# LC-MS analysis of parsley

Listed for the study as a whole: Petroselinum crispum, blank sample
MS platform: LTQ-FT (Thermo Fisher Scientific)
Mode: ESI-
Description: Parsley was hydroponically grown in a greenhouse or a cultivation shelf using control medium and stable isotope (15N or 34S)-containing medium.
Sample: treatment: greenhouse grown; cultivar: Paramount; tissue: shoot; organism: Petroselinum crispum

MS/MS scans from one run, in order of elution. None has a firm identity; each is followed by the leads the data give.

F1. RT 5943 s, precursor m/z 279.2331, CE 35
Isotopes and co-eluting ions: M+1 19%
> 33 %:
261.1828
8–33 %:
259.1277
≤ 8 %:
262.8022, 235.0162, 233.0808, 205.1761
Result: Tentative composition C18H31O2-. Much of the strong signal is not assigned to this ion.

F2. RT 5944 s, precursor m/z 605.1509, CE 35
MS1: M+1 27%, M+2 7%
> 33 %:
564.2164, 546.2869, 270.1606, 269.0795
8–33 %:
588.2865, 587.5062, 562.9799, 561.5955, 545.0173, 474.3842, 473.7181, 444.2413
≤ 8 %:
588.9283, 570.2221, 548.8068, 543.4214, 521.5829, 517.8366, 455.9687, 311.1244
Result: Tentative composition C28H29O15-. Much of the strong signal is not assigned to this ion.

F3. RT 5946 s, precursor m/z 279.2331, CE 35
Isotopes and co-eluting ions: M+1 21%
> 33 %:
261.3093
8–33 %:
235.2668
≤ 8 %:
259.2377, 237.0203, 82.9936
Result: Tentative composition C18H31O2-. This scan alone may not settle the call. Much of the strong signal is not assigned to this ion.
